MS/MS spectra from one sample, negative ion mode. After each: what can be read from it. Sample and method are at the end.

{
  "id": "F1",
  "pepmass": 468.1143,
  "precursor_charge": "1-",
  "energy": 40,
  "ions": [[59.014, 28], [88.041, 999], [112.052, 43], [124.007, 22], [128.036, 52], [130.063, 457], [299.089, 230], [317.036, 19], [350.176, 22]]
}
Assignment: Unassigned. tR 1.3 min.

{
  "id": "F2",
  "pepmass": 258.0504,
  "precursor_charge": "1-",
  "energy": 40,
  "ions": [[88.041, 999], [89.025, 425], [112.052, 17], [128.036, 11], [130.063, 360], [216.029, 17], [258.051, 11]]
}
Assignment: No annotation. tR 1.3 min.

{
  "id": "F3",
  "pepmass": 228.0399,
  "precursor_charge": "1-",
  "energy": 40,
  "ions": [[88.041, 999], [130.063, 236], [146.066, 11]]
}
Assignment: Best ion formula, uncertain: C4H11N3O6P-. Another ion of the same compound would help confirm this. Confidence 0.88. tR 1.3 min.
Peak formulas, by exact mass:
130.063 = C4H8N3O2- (H3PO4 lost)
88.041 = C3H6NO2-

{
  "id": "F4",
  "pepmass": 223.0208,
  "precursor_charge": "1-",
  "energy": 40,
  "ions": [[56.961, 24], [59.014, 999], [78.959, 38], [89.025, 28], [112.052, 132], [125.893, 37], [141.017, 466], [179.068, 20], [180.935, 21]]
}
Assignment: Probably not a sample metabolite as such: salt cluster ion, C6H9O6Na2-. Confidence 0.97. tR 1.3 min.

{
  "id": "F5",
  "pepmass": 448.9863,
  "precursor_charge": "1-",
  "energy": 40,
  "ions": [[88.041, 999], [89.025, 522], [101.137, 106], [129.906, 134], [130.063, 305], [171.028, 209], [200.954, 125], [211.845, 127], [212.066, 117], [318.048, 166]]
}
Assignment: Unassigned. tR 1.3 min.

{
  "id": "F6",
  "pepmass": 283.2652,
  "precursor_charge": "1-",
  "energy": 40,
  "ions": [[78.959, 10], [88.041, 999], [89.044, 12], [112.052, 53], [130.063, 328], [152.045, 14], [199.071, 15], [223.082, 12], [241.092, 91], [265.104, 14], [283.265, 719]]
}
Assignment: Composition C18H35O2-; not identified further. Some main peaks are unassigned, so the spectrum may be mixed. tR 1.3 min.

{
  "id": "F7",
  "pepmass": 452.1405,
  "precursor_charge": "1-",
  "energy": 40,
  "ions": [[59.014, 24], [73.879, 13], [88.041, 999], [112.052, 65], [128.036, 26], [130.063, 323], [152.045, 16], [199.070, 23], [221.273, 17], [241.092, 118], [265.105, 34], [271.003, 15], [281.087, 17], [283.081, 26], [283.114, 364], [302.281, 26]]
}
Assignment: Unknown. tR 1.3 min.

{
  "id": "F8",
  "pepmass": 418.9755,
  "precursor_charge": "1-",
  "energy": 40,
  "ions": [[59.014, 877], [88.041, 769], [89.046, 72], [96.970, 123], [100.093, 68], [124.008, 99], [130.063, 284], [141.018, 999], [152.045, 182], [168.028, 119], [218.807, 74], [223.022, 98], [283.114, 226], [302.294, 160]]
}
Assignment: Probably not a sample metabolite as such: salt cluster ion, C8H15O12PNa2K-. Confidence 0.76. tR 1.3 min.

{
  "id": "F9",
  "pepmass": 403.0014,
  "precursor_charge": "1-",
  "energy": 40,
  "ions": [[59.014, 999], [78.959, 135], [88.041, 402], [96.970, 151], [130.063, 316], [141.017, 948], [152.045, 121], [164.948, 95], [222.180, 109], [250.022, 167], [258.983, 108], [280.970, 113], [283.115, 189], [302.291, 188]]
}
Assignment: Probably not a sample metabolite as such: salt cluster ion, C8H15O12PNa3-. Confidence 0.92. tR 1.3 min.

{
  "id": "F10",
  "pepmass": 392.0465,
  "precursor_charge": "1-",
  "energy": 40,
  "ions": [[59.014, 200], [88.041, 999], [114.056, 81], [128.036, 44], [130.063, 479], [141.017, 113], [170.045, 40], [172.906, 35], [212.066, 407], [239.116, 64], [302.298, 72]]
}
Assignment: Not annotated. tR 1.3 min.

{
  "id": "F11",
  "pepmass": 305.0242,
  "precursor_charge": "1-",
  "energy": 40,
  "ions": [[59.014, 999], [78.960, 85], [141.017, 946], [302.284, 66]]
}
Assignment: Probably not a sample metabolite as such: salt cluster ion, C8H12O8Na3-. Confidence 0.96. tR 1.3 min.

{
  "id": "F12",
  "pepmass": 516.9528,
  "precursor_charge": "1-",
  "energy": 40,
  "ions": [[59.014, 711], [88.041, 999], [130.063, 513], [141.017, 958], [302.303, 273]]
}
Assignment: Probably not a sample metabolite as such: salt cluster ion, C10H18O14PNa2K2-. Confidence 0.72. tR 1.3 min.

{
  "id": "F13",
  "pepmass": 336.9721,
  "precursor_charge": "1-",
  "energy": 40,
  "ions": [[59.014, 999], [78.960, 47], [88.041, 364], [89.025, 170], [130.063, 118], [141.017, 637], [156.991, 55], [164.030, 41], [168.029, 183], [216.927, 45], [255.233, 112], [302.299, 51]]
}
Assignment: Probably not a sample metabolite as such: salt cluster ion, C8H12O8NaK2-. Confidence 0.81. tR 1.3 min.

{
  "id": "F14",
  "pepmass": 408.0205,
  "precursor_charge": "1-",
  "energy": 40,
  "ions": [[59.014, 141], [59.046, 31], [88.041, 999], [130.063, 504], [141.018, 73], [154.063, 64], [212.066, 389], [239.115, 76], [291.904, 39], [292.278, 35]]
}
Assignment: No confident match or formula. tR 1.3 min.

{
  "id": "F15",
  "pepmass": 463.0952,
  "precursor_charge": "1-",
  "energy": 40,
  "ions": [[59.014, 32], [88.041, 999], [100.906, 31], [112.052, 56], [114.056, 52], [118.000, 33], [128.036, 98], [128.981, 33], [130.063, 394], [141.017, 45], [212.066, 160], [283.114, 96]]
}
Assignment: Unknown. tR 1.3 min.

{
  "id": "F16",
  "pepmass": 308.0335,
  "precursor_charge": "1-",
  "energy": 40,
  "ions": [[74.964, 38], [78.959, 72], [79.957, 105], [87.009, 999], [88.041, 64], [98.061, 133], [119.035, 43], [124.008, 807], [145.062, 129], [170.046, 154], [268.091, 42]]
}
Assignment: Unknown. The spectrum may be mixed. tR 1.3 min.

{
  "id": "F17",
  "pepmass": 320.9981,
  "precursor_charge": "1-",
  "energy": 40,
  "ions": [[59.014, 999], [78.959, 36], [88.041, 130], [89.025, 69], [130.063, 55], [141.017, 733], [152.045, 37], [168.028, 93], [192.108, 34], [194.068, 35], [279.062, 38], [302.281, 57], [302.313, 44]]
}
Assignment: Probably not a sample metabolite as such: salt cluster ion, C6H12O10PNa2-. Confidence 0.95. tR 1.3 min.

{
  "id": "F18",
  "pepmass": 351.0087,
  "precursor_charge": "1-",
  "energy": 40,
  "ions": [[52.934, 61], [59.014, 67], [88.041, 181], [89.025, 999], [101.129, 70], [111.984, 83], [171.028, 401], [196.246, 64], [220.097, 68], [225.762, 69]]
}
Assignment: Unassigned. tR 1.3 min.

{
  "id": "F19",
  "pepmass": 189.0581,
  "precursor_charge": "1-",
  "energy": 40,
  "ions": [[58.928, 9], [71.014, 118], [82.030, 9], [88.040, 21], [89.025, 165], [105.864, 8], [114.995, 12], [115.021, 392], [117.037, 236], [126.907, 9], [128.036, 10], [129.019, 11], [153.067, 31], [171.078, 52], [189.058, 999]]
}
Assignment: Not annotated. tR 1.3 min.

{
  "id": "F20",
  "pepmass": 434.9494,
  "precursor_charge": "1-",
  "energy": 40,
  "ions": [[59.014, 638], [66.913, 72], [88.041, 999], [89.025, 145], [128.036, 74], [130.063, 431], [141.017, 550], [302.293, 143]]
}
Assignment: Probably not a sample metabolite as such: salt cluster ion, C8H15O12PNaK2-. Confidence 0.77. tR 1.3 min.

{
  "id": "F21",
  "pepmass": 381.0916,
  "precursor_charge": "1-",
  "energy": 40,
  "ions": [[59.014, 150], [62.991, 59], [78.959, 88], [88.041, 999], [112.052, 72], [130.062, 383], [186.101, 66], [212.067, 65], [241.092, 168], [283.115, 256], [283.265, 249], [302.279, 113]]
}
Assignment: Losses from the precursor: H3PO4 to 283.115. tR 1.3 min.

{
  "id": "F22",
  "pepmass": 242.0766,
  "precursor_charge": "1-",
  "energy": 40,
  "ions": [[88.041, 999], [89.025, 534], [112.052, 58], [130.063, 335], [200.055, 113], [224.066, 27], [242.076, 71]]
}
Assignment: Unknown. tR 1.3 min.

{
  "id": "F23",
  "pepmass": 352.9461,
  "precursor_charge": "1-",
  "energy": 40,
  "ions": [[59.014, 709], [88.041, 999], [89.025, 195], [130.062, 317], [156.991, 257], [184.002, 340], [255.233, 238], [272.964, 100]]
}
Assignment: Probably not a sample metabolite as such: salt cluster ion, C6H12O10PK2-. This scan alone may not settle the call. Confidence 0.91. tR 1.3 min.

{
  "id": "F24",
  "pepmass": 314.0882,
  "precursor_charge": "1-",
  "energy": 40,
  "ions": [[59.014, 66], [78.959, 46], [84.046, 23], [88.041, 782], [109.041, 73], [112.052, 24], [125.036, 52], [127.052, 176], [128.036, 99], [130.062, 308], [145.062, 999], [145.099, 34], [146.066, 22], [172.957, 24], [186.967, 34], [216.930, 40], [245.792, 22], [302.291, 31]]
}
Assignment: Unassigned. tR 1.3 min.

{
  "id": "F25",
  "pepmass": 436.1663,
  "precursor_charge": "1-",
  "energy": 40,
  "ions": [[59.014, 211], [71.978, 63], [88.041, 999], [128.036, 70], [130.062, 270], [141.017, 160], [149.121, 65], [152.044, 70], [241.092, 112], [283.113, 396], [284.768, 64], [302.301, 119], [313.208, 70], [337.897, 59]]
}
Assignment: No annotation. tR 1.3 min.

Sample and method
Organism: Mus musculus
Mass spectrometer: Thermo Q Exactive HF hybrid Orbitrap
Preparation in this study: Cortex ground in liquid nitrogen, extracted with 80% methanol, diluted to 53% methanol, centrifuged. Reversed-phase UHPLC (Hypersil GOLD aQ) on Q Exactive HF, positive and negative modes; Compound Discoverer 3.1.
Study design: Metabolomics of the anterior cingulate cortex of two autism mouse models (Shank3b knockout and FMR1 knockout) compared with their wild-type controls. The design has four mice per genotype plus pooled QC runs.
Genotype: wild type
Material: anterior cingulate cortex
Strain: FVB129 (wild-type control for FMR1)
Sample metadata: treatment: WT
Data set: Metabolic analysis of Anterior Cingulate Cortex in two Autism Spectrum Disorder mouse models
